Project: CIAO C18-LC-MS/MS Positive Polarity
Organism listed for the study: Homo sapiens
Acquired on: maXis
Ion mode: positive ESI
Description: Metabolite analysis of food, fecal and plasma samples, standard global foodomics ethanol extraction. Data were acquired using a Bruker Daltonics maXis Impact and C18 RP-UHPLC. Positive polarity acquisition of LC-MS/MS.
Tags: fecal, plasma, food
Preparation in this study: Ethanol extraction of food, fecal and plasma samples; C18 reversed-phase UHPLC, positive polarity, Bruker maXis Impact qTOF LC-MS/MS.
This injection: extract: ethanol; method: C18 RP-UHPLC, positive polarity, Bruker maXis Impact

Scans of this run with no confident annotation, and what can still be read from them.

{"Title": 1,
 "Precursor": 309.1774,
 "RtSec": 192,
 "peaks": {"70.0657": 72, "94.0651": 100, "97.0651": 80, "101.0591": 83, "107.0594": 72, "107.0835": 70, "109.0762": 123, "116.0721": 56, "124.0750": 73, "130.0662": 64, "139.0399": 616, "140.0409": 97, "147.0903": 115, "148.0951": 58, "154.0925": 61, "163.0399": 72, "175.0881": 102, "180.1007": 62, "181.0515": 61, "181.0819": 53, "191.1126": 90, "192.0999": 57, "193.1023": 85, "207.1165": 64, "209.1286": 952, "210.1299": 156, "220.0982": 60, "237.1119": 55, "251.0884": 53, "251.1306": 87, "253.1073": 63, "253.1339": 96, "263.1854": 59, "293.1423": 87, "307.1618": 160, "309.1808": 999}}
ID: Fragments with one fitting formula: 109.0762 C6H9N2+, 107.0594 C6H7N2+, 97.0651 C6H9O+, 94.0651 C6H8N+, 70.0657 C4H8N+.

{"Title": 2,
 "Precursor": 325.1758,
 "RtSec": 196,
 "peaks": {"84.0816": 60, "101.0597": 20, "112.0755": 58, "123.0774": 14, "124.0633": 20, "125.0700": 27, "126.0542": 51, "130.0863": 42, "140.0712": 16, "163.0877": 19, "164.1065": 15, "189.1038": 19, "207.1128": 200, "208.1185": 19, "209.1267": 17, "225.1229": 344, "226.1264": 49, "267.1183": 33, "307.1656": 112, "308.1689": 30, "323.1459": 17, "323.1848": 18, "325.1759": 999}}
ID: Composition C16H25N2O5+; not identified further. A better scan would help confirm this.
Peak assignments: m/z 325.1759 C16H25N2O5+ (precursor) | m/z 307.1656 C16H23N2O4+ (H2O lost) | m/z 225.1229 C11H17N2O3+ | m/z 209.1267 C11H17N2O2+ | m/z 207.1128 C11H15N2O2+ | m/z 164.1065 C10H14NO+ | m/z 130.0863 C6H12NO2+ | m/z 126.0542 C6H8NO2+ | m/z 125.0700 C6H9N2O+ | m/z 112.0755 C6H10NO+ | m/z 101.0597 C5H9O2+

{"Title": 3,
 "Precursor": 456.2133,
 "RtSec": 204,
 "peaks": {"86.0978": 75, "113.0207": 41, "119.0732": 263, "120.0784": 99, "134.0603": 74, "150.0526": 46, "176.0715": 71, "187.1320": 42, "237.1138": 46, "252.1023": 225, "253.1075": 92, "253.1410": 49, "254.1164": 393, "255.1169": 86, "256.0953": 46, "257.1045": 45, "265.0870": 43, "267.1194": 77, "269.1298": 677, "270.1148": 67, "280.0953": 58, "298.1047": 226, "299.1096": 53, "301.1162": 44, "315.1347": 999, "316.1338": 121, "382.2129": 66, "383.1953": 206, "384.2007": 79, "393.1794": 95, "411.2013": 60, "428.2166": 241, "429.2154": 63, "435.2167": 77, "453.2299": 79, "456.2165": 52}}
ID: Tentatively Renieramide, CC(C)CC1NC(=O)C(N)Cc2ccc(O)c(c2)Oc2ccc(cc2)CC(C(=O)O)NC1=O or a related isomer (C24H29N3O6, [M+H]+).
Possible structures for C24H29N3O6 [M+H]+ (probability): Renieramide, CC(C)CC1NC(=O)C(N)Cc2ccc(O)c(c2)Oc2ccc(cc2)CC(C(=O)O)NC1=O, p=0.35 | CCC(C)C1NC(=O)C(N)Cc2ccc(O)c(c2)Oc2ccc(cc2)CC(C(=O)O)NC1=O (in silico), p=0.07 | other, p=0.58
Peak assignments: m/z 428.2166 C23H30N3O5+ (CO lost) | m/z 393.1794 C23H25N2O4+ (CH5NO2 lost) | m/z 383.1953 C22H27N2O4+ (C2H3NO2 lost) | m/z 316.1338 C21H18NO2+ | m/z 315.1347 C17H19N2O4+ | m/z 301.1162 C16H17N2O4+ | m/z 298.1047 C17H16NO4+ | m/z 280.0953 C17H14NO3+ | m/z 269.1298 C21H17+ | m/z 256.0953 C15H14NO3+ | m/z 254.1164 C16H16NO2+ | m/z 252.1023 C16H14NO2+ | m/z 187.1320 C10H19O3+ | m/z 134.0603 C8H8NO+ | m/z 119.0732 C8H9N+•

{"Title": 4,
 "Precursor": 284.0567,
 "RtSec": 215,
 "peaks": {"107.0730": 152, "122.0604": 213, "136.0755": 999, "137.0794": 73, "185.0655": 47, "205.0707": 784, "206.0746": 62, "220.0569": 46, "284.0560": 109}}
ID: Tentatively Cc1c(OCC(F)(F)F)ccnc1CS(C)(=O)=O (C10H12F3NO3S, [M+H]+). Class: Pyridines and derivatives.
Possible structures for C10H12F3NO3S [M+H]+ (probability): Cc1c(OCC(F)(F)F)ccnc1CS(C)(=O)=O, p=0.55 | Cc1c(OCC(F)(F)F)ccnc1CS(=O)CO, p=0.08 | other, p=0.37
Peak assignments: m/z 284.0560 C10H13F3NO3S+ (precursor) | m/z 220.0569 C9H9F3NO2+ (CH4OS lost) | m/z 205.0707 C9H10F3NO+•

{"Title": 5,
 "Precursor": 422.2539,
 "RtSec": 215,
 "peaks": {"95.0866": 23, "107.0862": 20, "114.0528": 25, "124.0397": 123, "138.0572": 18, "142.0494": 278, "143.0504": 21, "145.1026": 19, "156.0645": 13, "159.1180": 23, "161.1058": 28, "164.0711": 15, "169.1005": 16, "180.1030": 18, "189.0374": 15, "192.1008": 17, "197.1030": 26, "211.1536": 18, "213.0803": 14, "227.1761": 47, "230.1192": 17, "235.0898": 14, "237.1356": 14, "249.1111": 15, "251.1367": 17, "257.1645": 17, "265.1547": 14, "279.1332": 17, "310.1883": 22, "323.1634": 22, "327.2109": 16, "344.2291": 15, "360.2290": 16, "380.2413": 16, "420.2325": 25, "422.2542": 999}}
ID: Fragments with one fitting formula: 169.1005 C13H13+, 142.0494 C6H8NO3+, 124.0397 C6H6NO2+.

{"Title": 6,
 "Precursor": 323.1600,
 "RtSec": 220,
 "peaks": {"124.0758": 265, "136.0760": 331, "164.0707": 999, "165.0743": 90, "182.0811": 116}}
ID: Tentative composition C16H23N2O5+.
Peak assignments: m/z 182.0811 C9H12NO3+ | m/z 164.0707 C9H10NO2+ | m/z 136.0760 C8H10NO+ | m/z 124.0758 C7H10NO+

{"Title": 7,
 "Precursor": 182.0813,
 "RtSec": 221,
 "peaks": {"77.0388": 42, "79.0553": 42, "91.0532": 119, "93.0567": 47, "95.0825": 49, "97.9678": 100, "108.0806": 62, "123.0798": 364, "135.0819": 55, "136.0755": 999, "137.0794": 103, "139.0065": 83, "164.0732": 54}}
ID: Likely formula C9H11NO3 ([M+H]+, ion C9H12NO3+).
Peak assignments: m/z 136.0755 C8H10NO+ (CH2O2 lost) | m/z 108.0806 C7H10N+ (C2H2O3 lost) | m/z 91.0532 C7H7+ (C2H5NO3 lost) | m/z 77.0388 C6H5+

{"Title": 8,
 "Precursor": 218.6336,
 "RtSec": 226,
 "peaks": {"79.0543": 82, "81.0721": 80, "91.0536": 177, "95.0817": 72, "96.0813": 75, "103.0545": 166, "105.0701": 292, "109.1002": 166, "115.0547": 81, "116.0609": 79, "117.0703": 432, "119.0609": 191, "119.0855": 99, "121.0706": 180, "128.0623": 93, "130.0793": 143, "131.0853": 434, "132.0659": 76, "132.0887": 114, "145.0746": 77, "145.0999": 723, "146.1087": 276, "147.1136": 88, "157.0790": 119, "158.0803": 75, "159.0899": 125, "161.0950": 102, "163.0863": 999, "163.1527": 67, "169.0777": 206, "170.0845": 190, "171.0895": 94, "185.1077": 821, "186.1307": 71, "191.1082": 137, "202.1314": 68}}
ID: Unknown.

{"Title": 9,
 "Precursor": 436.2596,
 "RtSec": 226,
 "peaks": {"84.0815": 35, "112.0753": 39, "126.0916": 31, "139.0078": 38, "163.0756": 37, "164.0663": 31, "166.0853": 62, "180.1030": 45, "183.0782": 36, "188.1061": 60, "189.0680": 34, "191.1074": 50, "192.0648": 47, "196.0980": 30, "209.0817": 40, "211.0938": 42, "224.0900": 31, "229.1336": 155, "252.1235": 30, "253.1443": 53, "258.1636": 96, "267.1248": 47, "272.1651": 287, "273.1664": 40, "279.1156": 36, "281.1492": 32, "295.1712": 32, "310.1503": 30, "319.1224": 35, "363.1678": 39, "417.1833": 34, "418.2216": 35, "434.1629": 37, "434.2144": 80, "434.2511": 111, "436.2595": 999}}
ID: Fragments with one fitting formula: 126.0916 C7H12NO+, 84.0815 C5H10N+.

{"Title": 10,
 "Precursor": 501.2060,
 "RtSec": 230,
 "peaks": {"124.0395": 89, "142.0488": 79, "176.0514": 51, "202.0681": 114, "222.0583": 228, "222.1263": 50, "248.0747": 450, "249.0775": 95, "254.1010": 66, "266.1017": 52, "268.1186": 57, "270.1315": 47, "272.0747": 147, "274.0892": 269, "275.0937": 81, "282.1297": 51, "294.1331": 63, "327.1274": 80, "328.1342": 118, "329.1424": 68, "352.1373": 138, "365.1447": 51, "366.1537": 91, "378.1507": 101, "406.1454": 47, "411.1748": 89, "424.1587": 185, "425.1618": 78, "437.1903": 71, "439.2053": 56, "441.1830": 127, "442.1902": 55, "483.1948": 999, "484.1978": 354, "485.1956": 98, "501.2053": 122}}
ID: Precursor loses H2O to 483.1948. Fragments with one fitting formula: 142.0488 C6H8NO3+, 124.0395 C6H6NO2+.

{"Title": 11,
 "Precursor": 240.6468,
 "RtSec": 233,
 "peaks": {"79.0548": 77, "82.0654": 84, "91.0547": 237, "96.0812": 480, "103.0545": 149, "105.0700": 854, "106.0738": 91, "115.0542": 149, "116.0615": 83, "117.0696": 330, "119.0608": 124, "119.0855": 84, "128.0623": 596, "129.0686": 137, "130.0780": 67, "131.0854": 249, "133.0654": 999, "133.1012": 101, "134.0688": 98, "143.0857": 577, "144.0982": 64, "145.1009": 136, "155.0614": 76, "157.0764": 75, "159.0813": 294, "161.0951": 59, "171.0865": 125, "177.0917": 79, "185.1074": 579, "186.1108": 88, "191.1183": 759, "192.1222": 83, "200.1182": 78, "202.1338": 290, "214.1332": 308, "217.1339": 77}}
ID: Unknown.

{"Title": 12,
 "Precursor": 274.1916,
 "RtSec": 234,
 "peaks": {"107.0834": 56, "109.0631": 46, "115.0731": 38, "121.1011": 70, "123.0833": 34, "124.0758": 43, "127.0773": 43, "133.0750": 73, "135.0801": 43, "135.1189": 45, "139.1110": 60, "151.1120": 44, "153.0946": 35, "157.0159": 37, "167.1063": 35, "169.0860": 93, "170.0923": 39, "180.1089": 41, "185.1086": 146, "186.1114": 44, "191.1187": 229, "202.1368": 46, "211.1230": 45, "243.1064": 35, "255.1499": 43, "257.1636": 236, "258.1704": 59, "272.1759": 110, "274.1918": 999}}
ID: Tentative composition C16H24N3O+. A better scan would help confirm this.

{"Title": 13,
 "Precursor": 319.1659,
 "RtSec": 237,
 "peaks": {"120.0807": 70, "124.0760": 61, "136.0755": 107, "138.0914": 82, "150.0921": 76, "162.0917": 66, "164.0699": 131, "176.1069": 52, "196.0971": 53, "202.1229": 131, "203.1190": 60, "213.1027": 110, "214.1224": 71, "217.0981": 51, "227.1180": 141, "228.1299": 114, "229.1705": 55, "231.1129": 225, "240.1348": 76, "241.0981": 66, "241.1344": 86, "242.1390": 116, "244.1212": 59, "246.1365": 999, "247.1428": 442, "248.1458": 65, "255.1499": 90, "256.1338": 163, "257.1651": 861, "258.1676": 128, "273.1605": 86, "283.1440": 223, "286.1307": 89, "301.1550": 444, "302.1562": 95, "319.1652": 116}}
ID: Likely formula C17H22N2O4 ([M+H]+, ion C17H23N2O4+).
Peak assignments: m/z 319.1652 C17H23N2O4+ (precursor) | m/z 301.1550 C17H21N2O3+ (H2O lost) | m/z 283.1440 C17H19N2O2+ (2 H2O lost) | m/z 273.1605 C16H21N2O2+ (CH2O2 lost) | m/z 257.1651 C16H21N2O+ (CH2O3 lost) | m/z 256.1338 C16H18NO2+ (CH5NO2 lost) | m/z 255.1499 C16H19N2O+ (CH2O2 + H2O lost) | m/z 246.1365 C14H18N2O2+• | m/z 242.1390 C12H20NO4+ (C5H3N lost) | m/z 231.1129 C13H15N2O2+ (C4H8O2 lost) | m/z 229.1705 C15H21N2+ (C2H2O4 lost) | m/z 227.1180 C14H15N2O+ (C3H8O3 lost) | m/z 214.1224 C14H16NO+ | m/z 213.1027 C13H13N2O+ | m/z 202.1229 C13H16NO+ | m/z 196.0971 C10H14NO3+ | m/z 176.1069 C11H14NO+ | m/z 164.0699 C9H10NO2+ | m/z 162.0917 C10H12NO+ | m/z 138.0914 C8H12NO+ | m/z 136.0755 C8H10NO+ | m/z 124.0760 C7H10NO+ | m/z 120.0807 C8H10N+

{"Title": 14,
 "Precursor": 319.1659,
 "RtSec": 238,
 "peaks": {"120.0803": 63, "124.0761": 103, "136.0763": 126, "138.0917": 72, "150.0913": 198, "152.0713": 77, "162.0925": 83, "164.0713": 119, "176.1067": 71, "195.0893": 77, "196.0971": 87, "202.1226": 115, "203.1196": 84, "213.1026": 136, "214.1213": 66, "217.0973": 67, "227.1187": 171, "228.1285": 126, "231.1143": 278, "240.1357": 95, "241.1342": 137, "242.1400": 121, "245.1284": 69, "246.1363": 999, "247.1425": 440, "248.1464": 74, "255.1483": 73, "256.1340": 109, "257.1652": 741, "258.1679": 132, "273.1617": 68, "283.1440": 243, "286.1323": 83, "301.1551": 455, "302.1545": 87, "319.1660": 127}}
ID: Likely formula C17H22N2O4 ([M+H]+, ion C17H23N2O4+).
Peak assignments: m/z 319.1660 C17H23N2O4+ (precursor) | m/z 301.1551 C17H21N2O3+ (H2O lost) | m/z 283.1440 C17H19N2O2+ (2 H2O lost) | m/z 257.1652 C16H21N2O+ (CH2O3 lost) | m/z 256.1340 C16H18NO2+ (CH5NO2 lost) | m/z 255.1483 C16H19N2O+ (CH2O2 + H2O lost) | m/z 246.1363 C14H18N2O2+• | m/z 245.1284 C14H17N2O2+ (C3H6O2 lost) | m/z 242.1400 C15H18N2O+• | m/z 241.1342 C15H17N2O+ (C2H6O3 lost) | m/z 217.0973 C12H13N2O2+ | m/z 214.1213 C14H16NO+ | m/z 213.1026 C13H13N2O+ | m/z 202.1226 C13H16NO+ | m/z 196.0971 C10H14NO3+ | m/z 176.1067 C11H14NO+ | m/z 150.0913 C9H12NO+ | m/z 138.0917 C8H12NO+ | m/z 124.0761 C7H10NO+ | m/z 120.0803 C8H10N+

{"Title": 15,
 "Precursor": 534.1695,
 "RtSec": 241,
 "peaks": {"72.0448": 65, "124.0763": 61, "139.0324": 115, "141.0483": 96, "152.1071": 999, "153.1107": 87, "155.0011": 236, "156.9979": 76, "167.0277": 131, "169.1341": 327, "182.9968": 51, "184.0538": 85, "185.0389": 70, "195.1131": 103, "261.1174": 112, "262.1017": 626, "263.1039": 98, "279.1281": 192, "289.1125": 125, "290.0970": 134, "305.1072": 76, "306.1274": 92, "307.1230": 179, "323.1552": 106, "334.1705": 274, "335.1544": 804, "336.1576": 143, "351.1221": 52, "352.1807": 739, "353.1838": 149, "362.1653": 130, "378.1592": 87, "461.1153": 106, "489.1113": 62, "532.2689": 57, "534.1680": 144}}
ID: Fragments with one fitting formula: 169.1341 C9H17N2O+, 152.1071 C9H14NO+, 72.0448 C3H6NO+.

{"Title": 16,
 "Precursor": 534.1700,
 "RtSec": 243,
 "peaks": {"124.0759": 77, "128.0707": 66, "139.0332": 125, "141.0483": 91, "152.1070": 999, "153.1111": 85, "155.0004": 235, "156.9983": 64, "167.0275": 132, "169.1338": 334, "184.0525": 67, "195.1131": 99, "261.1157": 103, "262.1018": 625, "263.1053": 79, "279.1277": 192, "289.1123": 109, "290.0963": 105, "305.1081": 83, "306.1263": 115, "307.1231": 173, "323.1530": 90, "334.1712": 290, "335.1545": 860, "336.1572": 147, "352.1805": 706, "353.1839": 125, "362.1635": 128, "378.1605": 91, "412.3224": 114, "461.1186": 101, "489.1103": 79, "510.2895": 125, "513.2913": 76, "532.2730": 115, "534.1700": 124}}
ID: Fragments with one fitting formula: 169.1338 C9H17N2O+, 152.1070 C9H14NO+, 128.0707 C6H10NO2+, 124.0759 C7H10NO+.
